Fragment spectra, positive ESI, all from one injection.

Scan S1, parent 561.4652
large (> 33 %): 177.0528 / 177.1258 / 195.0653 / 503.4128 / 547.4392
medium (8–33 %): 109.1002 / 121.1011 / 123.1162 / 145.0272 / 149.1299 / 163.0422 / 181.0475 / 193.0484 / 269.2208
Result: By mass alone: 123.1162 C9H15+, 121.1011 C9H13+. Retention 18.7 min.

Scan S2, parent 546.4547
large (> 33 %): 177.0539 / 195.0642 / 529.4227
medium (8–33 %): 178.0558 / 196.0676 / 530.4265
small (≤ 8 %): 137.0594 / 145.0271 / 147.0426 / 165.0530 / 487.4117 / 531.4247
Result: C34H60NO4+; most likely C34H56O4 as [M+NH4]+. No structure assigned. Class: Cinnamic acids and derivatives. Retention 18.9 min.
Fragment ions: 529.4227 C34H57O4+ (loss of NH3); 195.0642 C10H11O4+; 177.0539 C10H9O3+; 145.0271 C9H5O2+; 137.0594 C8H9O2+

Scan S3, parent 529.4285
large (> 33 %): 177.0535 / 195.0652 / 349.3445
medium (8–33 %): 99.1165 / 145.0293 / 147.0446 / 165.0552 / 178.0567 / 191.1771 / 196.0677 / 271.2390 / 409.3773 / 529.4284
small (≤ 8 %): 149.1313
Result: Ion formula probably C34H57O4+. Retention 18.9 min.
Fragment ions: 529.4284 C34H57O4+ (precursor); 349.3445 C24H45O+ (loss of C10H12O3); 195.0652 C10H11O4+; 177.0535 C10H9O3+; 165.0552 C9H9O3+; 147.0446 C9H7O2+; 99.1165 C7H15+

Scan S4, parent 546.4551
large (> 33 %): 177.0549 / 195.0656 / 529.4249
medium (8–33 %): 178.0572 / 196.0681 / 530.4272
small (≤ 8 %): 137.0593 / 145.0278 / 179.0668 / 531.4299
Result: C34H60NO4+; most likely C34H56O4 as [M+NH4]+. No structure assigned. Class: Cinnamic acids and derivatives. Retention 18.8 min.
Fragment ions: 529.4249 C34H57O4+ (loss of NH3); 195.0656 C10H11O4+; 177.0549 C10H9O3+; 145.0278 C9H5O2+; 137.0593 C8H9O2+

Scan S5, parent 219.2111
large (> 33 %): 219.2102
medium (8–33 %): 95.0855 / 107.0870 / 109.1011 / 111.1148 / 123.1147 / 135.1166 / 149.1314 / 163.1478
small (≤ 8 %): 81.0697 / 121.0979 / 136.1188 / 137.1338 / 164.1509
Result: Ion formula probably C16H27+. A better scan would help confirm this. Retention 19.1 min.
Fragment ions: 219.2102 C16H27+ (precursor); 163.1478 C12H19+ (loss of C4H8); 135.1166 C10H15+ (loss of C6H12); 109.1011 C8H13+ (loss of C8H14); 95.0855 C7H11+ (loss of C9H16); 81.0697 C6H9+ (loss of C10H18)

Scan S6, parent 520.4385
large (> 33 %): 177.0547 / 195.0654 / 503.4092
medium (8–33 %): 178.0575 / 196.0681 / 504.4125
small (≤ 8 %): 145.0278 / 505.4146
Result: [M+NH4]+ of C32H54O4; a weak lead is Docosyl trans-ferulate, CCCCCCCCCCCCCCCCCCCCCCOC(=O)C=Cc1ccc(O)c(OC)c1 or something close to it. Class: Cinnamic acids and derivatives. Retention 18.8 min.
Fragment ions: 503.4092 C32H55O4+ (loss of NH3); 195.0654 C10H11O4+; 177.0547 C10H9O3+
Candidates for C32H54O4 [M+NH4]+, with the chance of each: Docosyl trans-ferulate, CCCCCCCCCCCCCCCCCCCCCCOC(=O)C=Cc1ccc(O)c(OC)c1 (0.65); other (0.35)

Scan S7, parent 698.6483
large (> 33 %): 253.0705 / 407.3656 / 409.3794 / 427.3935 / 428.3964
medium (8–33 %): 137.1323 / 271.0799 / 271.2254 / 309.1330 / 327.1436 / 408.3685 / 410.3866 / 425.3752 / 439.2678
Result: C46H84NO3+; most likely C46H80O3 as [M+NH4]+. No structure assigned. Retention 19.0 min.

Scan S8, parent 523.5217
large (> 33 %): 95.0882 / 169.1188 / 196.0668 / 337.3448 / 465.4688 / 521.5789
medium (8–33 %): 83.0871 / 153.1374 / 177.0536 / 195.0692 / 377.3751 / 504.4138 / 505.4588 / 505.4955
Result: Ion formula C33H67N2O2+; adduct and structure open. Another ion of the same compound would help confirm this. Retention 19.0 min.

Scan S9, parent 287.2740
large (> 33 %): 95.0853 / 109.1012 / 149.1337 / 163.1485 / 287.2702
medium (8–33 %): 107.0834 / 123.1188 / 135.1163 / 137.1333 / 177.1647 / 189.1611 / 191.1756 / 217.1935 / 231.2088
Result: Formula candidates: C21H35+, score 0.67. Under C21H35+: fragment formulas: 231.2088 C17H27+, 217.1935 C16H25+, 163.1485 C12H19+, 135.1163 C10H15+, 109.1012 C8H13+, 95.0853 C7H11+. Mass differences fit C4H8 to 231.2088. Retention 18.8 min.

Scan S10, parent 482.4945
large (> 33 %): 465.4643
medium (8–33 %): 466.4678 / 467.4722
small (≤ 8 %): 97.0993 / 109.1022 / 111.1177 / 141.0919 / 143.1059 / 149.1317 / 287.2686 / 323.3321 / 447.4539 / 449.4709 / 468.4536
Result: C31H64NO2+; most likely C31H60O2 as [M+NH4]+. No structure assigned. Retention 18.7 min.
Fragment ions: 465.4643 C31H61O2+ (loss of NH3); 447.4539 C31H59O+ (loss of H2O + NH3); 323.3321 C22H43O+ (loss of C9H21NO)
Candidates for C31H60O2 [M+NH4]+, with the chance of each: 12,14-Hentriacontanedione, CCCCCCCCCCCCCCCCCC(=O)CC(=O)CCCCCCCCCCC (0.08); hentriacontane-2,20-dione, CCCCCCCCCCCC(=O)CCCCCCCCCCCCCCCCCC(C)=O (0.05); hentriacontane-2,18-dione, CCCCCCCCCCCCCC(=O)CCCCCCCCCCCCCCCC(C)=O (0.03); other (0.84)

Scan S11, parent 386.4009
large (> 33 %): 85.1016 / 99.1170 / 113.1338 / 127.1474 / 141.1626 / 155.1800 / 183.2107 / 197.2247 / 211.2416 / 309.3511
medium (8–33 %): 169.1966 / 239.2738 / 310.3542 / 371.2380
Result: C24H52NO2+; most likely C24H48O2 as [M+NH4]+. No structure assigned. Retention 19.0 min.
Fragment ions: 309.3511 C22H45+ (loss of C2H7NO2); 239.2738 C17H35+ (loss of C7H17NO2); 211.2416 C15H31+ (loss of C9H21NO2); 197.2247 C14H29+ (loss of C10H23NO2); 183.2107 C13H27+; 155.1800 C11H23+; 141.1626 C10H21+; 127.1474 C9H19+; 99.1170 C7H15+; 85.1016 C6H13+

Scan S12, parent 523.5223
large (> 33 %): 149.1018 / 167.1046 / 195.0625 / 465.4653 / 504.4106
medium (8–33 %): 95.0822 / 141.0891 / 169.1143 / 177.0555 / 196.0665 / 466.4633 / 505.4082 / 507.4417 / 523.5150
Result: Ion formula probably C33H67N2O2+. Another ion of the same compound would help confirm this. Much of the strong signal is not assigned to this ion. Retention 18.7 min.

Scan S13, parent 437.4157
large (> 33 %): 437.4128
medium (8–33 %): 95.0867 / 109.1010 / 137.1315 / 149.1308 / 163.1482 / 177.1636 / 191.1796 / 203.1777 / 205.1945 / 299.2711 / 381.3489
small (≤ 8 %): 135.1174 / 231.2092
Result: Formula candidates: C32H53+, score 0.80. Under C32H53+: peaks explained: 381.3489 C28H45+, 299.2711 C22H35+, 231.2092 C17H27+, 205.1945 C15H25+, 203.1777 C15H23+, 191.1796 C14H23+, 177.1636 C13H21+, 163.1482 C12H19+, 137.1315 C10H17+, 135.1174 C10H15+, 109.1010 C8H13+. Mass differences fit C4H8 to 381.3489. Retention 18.6 min.

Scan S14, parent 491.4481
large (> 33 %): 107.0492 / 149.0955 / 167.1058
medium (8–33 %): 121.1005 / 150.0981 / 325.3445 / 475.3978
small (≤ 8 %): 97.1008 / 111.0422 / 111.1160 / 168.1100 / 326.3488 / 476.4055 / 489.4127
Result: Ion formula probably C32H59O3+. Retention 18.7 min.
Fragment ions: 325.3445 C22H45O+ (loss of C10H14O2); 167.1058 C10H15O2+; 149.0955 C10H13O+; 121.1005 C9H13+; 111.1160 C8H15+; 107.0492 C7H7O+; 97.1008 C7H13+

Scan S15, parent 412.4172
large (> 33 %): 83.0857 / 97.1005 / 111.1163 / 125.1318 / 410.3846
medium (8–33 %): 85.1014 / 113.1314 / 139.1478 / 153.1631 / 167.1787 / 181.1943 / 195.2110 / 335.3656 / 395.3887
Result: C26H54NO2+; most likely C26H50O2 as [M+NH4]+. No structure assigned. Retention 19.0 min.
Fragment ions: 395.3887 C26H51O2+ (loss of NH3); 335.3656 C24H47+ (loss of C2H7NO2); 195.2110 C14H27+; 181.1943 C13H25+; 167.1787 C12H23+; 153.1631 C11H21+; 139.1478 C10H19+; 125.1318 C9H17+; 113.1314 C8H17+; 111.1163 C8H15+; 97.1005 C7H13+; 85.1014 C6H13+; 83.0857 C6H11+

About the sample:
Sample origin: Euphorbia hirta
Acquired on: Maxis II q-TOF
Preparation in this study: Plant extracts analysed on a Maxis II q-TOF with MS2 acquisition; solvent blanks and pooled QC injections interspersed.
Material: stem
Project: Various plant parts
Accession: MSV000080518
